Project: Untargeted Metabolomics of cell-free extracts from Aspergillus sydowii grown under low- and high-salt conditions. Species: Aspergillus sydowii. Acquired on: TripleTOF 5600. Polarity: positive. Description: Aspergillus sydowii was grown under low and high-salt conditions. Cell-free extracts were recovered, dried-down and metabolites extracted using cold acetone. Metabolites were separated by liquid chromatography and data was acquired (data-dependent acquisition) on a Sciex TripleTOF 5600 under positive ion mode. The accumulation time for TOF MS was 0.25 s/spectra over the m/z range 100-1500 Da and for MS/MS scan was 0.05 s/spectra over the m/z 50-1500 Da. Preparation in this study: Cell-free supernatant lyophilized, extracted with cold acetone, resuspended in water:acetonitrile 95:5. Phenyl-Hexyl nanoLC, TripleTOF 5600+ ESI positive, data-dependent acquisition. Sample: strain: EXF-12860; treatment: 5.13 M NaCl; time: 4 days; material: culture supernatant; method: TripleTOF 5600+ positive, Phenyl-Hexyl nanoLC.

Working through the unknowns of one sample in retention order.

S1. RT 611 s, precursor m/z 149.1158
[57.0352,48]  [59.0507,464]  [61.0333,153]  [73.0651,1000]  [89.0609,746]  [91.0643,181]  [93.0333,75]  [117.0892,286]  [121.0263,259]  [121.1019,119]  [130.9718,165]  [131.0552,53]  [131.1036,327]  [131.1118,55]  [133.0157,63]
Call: Mass differences fit CH4O to 117.0892. Main product ions: 89.0609 C4H9O2+, 73.0651 C4H9O+, 59.0507 C3H7O+. Ion C7H17O3+, likely [M+H]+ of C7H16O3; structure open. Likely class: Organooxygen compounds.

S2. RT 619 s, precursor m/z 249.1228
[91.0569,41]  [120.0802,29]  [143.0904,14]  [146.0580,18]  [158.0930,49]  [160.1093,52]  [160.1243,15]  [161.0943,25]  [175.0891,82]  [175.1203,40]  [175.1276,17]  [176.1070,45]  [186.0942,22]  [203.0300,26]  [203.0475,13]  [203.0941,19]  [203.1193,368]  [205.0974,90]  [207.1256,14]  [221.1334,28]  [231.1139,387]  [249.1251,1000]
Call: Likely calcium adduct ion: CaC9H23NO4+.

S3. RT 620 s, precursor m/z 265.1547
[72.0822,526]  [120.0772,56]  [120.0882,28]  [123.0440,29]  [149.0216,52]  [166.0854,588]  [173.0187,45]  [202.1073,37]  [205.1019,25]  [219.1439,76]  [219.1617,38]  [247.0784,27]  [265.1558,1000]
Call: Assigned ions: 166.0854 C9H12NO2+, 123.0440 C7H7O2+, 72.0822 C4H10N+. Likely Valylphenylalanine, CC(C)C(N)C(=O)NC(Cc1ccccc1)C(=O)O or a close isomer (C14H20N2O3, [M+H]+).
Chance of each structure for C14H20N2O3 [M+H]+: Valylphenylalanine, CC(C)C(N)C(=O)NC(Cc1ccccc1)C(=O)O: 72%; not listed: 28%

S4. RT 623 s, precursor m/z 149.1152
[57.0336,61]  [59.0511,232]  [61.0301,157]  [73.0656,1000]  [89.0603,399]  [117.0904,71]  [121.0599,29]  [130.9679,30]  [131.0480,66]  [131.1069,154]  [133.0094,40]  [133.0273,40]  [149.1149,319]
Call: Fragments: 89.0603 C4H9O2+, 73.0656 C4H9O+, 61.0301 C2H5O2+, 59.0511 C3H7O+. Ion C7H17O3+, likely [M+H]+ of C7H16O3; structure open. Likely class: Organooxygen compounds.

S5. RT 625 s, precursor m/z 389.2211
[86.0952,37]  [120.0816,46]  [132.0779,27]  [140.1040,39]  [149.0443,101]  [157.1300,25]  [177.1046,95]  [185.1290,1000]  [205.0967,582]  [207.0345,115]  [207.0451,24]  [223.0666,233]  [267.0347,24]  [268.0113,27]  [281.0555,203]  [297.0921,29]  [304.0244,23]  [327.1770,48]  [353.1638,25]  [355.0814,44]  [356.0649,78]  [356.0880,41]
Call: Main product ions: 205.0967 C11H13N2O2+, 185.1290 C9H17N2O2+. Ion formula probably C20H29N4O4+.

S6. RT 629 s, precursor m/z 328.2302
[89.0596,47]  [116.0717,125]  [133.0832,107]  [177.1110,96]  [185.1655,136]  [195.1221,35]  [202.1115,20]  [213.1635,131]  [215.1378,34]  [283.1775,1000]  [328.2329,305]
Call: Tentatively CCOCCOCCOCCOCCOCCOCCO (C14H30O7, [M+NH4]+). This scan alone may not settle the call.
Chance of each structure for C14H30O7 [M+NH4]+: CCOCCOCCOCCOCCOCCOCCO: 57%; not listed: 43%

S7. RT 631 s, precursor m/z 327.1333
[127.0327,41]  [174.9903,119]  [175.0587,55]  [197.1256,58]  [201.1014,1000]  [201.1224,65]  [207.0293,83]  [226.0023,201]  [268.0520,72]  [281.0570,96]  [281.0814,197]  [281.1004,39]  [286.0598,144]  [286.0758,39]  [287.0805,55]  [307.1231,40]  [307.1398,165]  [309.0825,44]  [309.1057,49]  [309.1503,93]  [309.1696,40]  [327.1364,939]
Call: Ion formula probably C18H19N2O4+. This spectrum alone may not be enough to confirm it.

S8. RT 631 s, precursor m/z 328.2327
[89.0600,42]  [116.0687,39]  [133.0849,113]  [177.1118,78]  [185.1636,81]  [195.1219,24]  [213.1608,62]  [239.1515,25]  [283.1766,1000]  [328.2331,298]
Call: Mass differences fit C2H7N to 283.1766. Fragment formulas: 283.1766 C12H27O7+, 177.1118 C8H17O4+, 133.0849 C6H13O3+, 89.0600 C4H9O2+. Tentatively CCOCCOCCOCCOCCOCCOCCO (C14H30O7, [M+NH4]+).
Chance of each structure for C14H30O7 [M+NH4]+: CCOCCOCCOCCOCCOCCOCCO: 59%; not listed: 41%

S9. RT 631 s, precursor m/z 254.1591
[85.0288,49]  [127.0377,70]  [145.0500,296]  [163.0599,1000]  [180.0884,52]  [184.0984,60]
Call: Fragments: 184.0984 C9H14NO3+, 180.0884 C6H14NO5+, 127.0377 C6H7O3+. Ion formula probably C10H24NO6+. Some main peaks are unassigned, so the spectrum may be mixed.

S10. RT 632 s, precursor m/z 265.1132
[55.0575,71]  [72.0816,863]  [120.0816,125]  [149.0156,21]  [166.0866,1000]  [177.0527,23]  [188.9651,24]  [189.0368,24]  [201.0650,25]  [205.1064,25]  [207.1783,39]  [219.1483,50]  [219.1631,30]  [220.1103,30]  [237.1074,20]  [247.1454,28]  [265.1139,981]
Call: Ion C11H18N2NaO4+, likely [M+Na]+ of C11H18N2O4; structure open. Another ion of the same compound would help confirm this.

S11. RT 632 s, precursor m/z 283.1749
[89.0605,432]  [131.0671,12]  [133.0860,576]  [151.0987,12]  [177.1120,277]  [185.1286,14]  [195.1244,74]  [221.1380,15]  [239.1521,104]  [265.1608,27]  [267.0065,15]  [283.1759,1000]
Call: Peaks explained: 177.1120 C8H17O4+, 133.0860 C6H13O3+, 89.0605 C4H9O2+. Ion formula probably C12H27O7+.
Chance of each structure for C12H26O7 [M+H]+: Hexaethylene glycol, OCCOCCOCCOCCOCCOCCO: 43%; not listed: 57%

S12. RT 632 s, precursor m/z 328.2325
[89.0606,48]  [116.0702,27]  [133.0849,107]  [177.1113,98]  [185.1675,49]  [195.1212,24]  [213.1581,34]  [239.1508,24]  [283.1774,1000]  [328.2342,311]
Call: Mass differences fit C2H7N to 283.1774. Main product ions: 283.1774 C12H27O7+, 133.0849 C6H13O3+. Tentatively CCOCCOCCOCCOCCOCCOCCO (C14H30O7, [M+NH4]+). Likely class: Organooxygen compounds.
Chance of each structure for C14H30O7 [M+NH4]+: CCOCCOCCOCCOCCOCCOCCO: 60%; not listed: 40%

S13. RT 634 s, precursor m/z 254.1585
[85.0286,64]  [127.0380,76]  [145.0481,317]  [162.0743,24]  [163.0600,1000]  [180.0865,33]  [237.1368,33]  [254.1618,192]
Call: Assigned ions: 127.0380 C6H7O3+, 85.0286 C4H5O2+. Ion formula probably C10H24NO6+. Some main peaks are unassigned, so the spectrum may be mixed.

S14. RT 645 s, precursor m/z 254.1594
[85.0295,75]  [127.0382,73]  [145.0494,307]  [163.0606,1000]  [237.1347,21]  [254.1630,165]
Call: Peaks explained: 127.0382 C6H7O3+, 85.0295 C4H5O2+. Ion formula probably C10H24NO6+. Some main peaks are unassigned, so the spectrum may be mixed.

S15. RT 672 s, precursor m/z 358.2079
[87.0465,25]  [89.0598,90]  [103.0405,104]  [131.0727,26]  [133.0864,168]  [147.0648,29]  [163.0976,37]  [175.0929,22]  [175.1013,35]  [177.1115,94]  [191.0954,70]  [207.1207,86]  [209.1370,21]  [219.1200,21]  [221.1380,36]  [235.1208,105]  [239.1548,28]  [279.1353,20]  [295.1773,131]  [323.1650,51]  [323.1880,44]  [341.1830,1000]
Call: Mass differences fit NH3 to 341.1830. Main product ions: 341.1830 C15H25N4O5+, 295.1773 C14H23N4O3+, 133.0864 C6H13O3+, 103.0405 C4H7O3+. Ion formula probably C15H28N5O5+.
Chance of each structure for C15H27N5O5 [M+H]+: CC(C)=CCN(CC1CCOC1)C(=N[N+](=O)[O-])N(C)CC(N)C(=O)O: 22%; not listed: 78%
